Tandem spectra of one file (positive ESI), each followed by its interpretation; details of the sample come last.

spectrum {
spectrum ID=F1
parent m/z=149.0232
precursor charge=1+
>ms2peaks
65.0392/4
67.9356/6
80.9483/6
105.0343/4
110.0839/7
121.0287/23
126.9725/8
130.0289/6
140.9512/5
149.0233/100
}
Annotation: Mass differences fit CO to 121.0287, CO2 to 105.0343. Peaks explained: 121.0287 C7H5O2+, 65.0392 C5H5+. Ion formula C8H5O3+; adduct and structure open. Observed at 511 s.

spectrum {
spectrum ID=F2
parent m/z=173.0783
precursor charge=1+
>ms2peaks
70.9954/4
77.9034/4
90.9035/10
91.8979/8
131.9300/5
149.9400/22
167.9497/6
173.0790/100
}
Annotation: Best ion formula, uncertain: C6H14NaO4+. Observed at 517 s.

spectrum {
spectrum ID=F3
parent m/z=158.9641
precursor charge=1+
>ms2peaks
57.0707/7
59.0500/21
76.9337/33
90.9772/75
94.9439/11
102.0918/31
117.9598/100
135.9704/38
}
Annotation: Likely inorganic or metal-containing ion. Observed at 520 s.

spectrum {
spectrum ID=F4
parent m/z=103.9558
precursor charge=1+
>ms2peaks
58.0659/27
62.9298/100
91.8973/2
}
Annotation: Likely inorganic or metal-containing ion. A better scan would help confirm this. Observed at 523 s.

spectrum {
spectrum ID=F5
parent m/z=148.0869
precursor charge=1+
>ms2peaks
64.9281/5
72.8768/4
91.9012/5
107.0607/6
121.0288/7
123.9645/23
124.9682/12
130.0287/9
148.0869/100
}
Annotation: Best ion formula, uncertain: C8H10N3+. Observed at 525 s.

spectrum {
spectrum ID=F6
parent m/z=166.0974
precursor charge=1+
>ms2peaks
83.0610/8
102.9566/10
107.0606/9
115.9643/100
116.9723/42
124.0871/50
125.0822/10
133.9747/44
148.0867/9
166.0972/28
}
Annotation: Mass differences fit C2H2O to 124.0871. Ion formula C8H12N3O+; adduct and structure open. A better scan would help confirm this. Some main peaks are unassigned, so the spectrum may be mixed. Observed at 527 s.

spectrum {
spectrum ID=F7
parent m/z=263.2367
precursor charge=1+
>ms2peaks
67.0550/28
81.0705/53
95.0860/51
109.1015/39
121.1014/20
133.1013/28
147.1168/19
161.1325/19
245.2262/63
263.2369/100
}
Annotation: Mass differences fit H2O to 245.2262. Fragments: 245.2262 C18H29+, 95.0860 C7H11+, 81.0705 C6H9+. Ion formula C18H31O+; adduct and structure open. Class: Fatty Acyls. Observed at 529 s.

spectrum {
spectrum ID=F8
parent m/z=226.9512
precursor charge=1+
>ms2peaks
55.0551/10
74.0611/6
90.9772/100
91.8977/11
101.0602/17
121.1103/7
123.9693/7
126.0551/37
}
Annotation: Likely salt cluster ion: C3H3O6Na4+. Observed at 530 s.

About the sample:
Sample origin: Rattus norvegicus
Instrument: Q Exactive
Preparation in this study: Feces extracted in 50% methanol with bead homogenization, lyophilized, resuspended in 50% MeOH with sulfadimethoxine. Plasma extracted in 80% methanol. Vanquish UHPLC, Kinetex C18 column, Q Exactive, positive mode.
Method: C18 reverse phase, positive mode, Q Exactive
Extract: methanol-water methanol-water (1:1)
Time: time point 1
Material: feces
Treatment: prebiotic diet (GOS and polydextrose)
Strain: Sprague Dawley
Latitude and longitude as deposited: 42.06 N, 87.67 W
Title: ONR Primary - Stool and Plasma
